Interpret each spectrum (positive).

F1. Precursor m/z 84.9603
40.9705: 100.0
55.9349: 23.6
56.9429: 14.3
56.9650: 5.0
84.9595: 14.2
Likely inorganic or metal-containing ion. Estimated probability 0.80.

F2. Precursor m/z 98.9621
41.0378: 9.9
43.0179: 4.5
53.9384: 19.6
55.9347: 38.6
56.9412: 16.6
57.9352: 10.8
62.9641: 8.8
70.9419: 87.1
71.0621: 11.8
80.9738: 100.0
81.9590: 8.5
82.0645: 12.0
Likely inorganic or metal-containing ion. Estimated probability 0.80.

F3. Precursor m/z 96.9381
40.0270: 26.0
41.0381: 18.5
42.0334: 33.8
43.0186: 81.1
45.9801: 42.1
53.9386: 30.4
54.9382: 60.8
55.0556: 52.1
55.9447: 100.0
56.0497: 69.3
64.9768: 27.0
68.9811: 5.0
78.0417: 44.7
Likely inorganic or metal-containing ion. A better scan would help confirm this. Estimated probability 0.77.

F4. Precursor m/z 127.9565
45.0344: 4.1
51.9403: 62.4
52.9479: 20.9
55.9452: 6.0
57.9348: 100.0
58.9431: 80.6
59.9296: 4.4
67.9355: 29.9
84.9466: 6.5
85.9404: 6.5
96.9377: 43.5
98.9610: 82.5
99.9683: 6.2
Likely inorganic or metal-containing ion. Estimated probability 0.80.

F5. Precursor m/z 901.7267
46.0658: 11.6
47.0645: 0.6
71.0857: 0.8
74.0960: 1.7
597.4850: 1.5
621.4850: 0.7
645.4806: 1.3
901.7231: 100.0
By mass alone: 74.0960 C4H12N+, 71.0857 C5H11+, 46.0658 C2H8N+. Formula: undetermined. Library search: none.

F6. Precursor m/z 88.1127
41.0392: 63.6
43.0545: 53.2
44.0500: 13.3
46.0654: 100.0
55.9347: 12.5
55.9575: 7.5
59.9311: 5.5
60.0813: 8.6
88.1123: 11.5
Likely formula C5H13N ([M+H]+, ion C5H14N+). Likely class: Organonitrogen compounds. Estimated probability 0.89.
Structure candidates for C5H13N [M+H]+, most likely first: N-ethylpropan-1-amine, CCCNCC, p=16% | N,N-dimethylpropan-1-amine, CCCN(C)C, p=8% | N-ethylpropan-2-amine, CCNC(C)C, p=4% | methanidyl-methyl-propan-2-ylazanium, [CH2-][NH+](C)C(C)C, p=3% | none of these, p=69%
Fragment ions: 88.1123 C5H14N+ (precursor) | 60.0813 C3H10N+ loss of C2H4 | 46.0654 C2H8N+ loss of C3H6 | 44.0500 C2H6N+ loss of C3H8 | 43.0545 C3H7+ loss of C2H7N | 41.0392 C3H5+ loss of C2H9N

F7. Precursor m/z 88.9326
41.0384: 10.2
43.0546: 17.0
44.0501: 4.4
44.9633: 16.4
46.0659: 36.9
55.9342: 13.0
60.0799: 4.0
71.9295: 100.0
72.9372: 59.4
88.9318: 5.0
Probably not a sample metabolite as such: iron adduct ion, FeHO2+. Estimated probability 0.97.

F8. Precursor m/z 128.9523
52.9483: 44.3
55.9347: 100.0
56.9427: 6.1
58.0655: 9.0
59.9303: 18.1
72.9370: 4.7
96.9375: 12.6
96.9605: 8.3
Likely inorganic or metal-containing ion. Estimated probability 0.80.

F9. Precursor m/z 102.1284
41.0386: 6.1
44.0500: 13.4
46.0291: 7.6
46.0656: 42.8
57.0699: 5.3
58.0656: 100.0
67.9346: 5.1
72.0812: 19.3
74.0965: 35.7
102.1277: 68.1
Likely Triethylamine, CCN(CC)CC (C6H15N, [M+H]+). Likely class: Organonitrogen compounds. Estimated probability 0.80.
Structure candidates for C6H15N [M+H]+, most likely first: Triethylamine, CCN(CC)CC, p=80% | none of these, p=20%
Fragment ions: 102.1277 C6H16N+ (precursor) | 74.0965 C4H12N+ loss of C2H4 | 72.0812 C4H10N+ loss of C2H6 | 58.0656 C3H8N+ loss of C3H8 | 57.0699 C4H9+ loss of C2H7N | 46.0656 C2H8N+ loss of C4H8 | 44.0500 C2H6N+ loss of C4H10 | 41.0386 C3H5+ loss of C3H11N

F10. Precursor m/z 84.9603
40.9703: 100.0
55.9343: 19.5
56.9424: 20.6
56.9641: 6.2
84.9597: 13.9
Likely inorganic or metal-containing ion. Estimated probability 0.80.

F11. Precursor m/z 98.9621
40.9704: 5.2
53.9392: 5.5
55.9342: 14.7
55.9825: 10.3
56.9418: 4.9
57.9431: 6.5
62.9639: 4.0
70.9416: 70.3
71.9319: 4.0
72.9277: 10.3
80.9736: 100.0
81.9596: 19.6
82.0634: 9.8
Likely inorganic or metal-containing ion. Estimated probability 0.80.

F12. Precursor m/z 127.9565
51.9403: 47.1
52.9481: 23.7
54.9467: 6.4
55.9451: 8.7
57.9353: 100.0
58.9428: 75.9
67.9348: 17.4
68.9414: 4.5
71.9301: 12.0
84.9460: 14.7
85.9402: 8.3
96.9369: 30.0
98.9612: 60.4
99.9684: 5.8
Likely inorganic or metal-containing ion. Estimated probability 0.80.

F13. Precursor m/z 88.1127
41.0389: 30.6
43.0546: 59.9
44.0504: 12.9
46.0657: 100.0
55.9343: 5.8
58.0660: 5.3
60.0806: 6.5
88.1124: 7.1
Likely formula C5H13N ([M+H]+, ion C5H14N+). Likely class: Organonitrogen compounds. Estimated probability 0.89.
Structure candidates for C5H13N [M+H]+, most likely first: N-ethylpropan-1-amine, CCCNCC, p=16% | N,N-dimethylpropan-1-amine, CCCN(C)C, p=8% | N-ethylpropan-2-amine, CCNC(C)C, p=4% | methanidyl-methyl-propan-2-ylazanium, [CH2-][NH+](C)C(C)C, p=3% | none of these, p=69%
Fragment ions: 88.1124 C5H14N+ (precursor) | 60.0806 C3H10N+ loss of C2H4 | 58.0660 C3H8N+ loss of C2H6 | 46.0657 C2H8N+ loss of C3H6 | 44.0504 C2H6N+ loss of C3H8 | 43.0546 C3H7+ loss of C2H7N | 41.0389 C3H5+ loss of C2H9N

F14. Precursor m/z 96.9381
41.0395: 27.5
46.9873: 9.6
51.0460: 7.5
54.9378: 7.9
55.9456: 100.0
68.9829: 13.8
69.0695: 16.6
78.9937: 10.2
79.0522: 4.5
Likely inorganic or metal-containing ion. Estimated probability 0.80.

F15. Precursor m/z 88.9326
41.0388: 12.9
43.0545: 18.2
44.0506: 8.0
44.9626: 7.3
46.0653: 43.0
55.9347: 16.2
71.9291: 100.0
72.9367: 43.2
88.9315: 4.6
Probably not a sample metabolite as such: iron adduct ion, FeHO2+. Estimated probability 0.97.

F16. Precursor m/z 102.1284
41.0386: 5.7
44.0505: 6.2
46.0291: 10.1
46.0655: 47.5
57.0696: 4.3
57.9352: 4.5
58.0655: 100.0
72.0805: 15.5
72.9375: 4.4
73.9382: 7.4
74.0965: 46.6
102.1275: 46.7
Likely Triethylamine, CCN(CC)CC (C6H15N, [M+H]+). Likely class: Organonitrogen compounds. Estimated probability 0.80.
Structure candidates for C6H15N [M+H]+, most likely first: Triethylamine, CCN(CC)CC, p=80% | none of these, p=20%
Fragment ions: 102.1275 C6H16N+ (precursor) | 74.0965 C4H12N+ loss of C2H4 | 72.0805 C4H10N+ loss of C2H6 | 58.0655 C3H8N+ loss of C3H8 | 57.0696 C4H9+ loss of C2H7N | 46.0655 C2H8N+ loss of C4H8 | 41.0386 C3H5+ loss of C3H11N

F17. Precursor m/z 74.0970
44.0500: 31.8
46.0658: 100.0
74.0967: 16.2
The ion is C4H12N+. Possibly formed in the source. Estimated probability 0.98.
Fragment ions: 74.0967 C4H12N+ (precursor) | 46.0658 C2H8N+ loss of C2H4 | 44.0500 C2H6N+ loss of C2H6

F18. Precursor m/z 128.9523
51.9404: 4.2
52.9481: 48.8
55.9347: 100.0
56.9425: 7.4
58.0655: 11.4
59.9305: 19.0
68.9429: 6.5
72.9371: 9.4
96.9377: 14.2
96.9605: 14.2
Likely inorganic or metal-containing ion. Estimated probability 0.80.

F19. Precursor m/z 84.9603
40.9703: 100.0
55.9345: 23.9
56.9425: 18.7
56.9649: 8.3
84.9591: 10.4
Likely inorganic or metal-containing ion. Estimated probability 0.80.

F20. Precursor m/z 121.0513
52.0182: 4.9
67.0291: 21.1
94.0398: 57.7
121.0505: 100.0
Likely Purine, c1ncc2nc[nH]c2n1 (C5H4N4, [M+H]+). Estimated probability 0.85.
Structure candidates for C5H4N4 [M+H]+, most likely first: Purine, c1ncc2nc[nH]c2n1, p=85% | none of these, p=15%
Fragment ions: 121.0505 C5H5N4+ (precursor) | 94.0398 C4H4N3+ loss of HCN | 67.0291 C3H3N2+ loss of C2H2N2 | 52.0182 C3H2N+ loss of C2H3N3

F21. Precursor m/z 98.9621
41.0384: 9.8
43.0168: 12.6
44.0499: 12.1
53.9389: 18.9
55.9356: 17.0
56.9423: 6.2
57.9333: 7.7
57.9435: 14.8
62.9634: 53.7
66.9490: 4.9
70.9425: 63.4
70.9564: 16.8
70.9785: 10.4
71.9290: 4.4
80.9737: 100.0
Likely inorganic or metal-containing ion. Estimated probability 0.80.

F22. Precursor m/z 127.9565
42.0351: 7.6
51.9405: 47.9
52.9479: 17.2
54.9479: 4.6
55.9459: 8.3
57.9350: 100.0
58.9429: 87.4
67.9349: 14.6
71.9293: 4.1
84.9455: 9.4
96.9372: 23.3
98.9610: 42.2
Likely inorganic or metal-containing ion. Estimated probability 0.80.

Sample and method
Sample origin: Homo sapiens
Acquired on: 6545 Q-TOF LC/MS
Dose: 30 uL injection
Data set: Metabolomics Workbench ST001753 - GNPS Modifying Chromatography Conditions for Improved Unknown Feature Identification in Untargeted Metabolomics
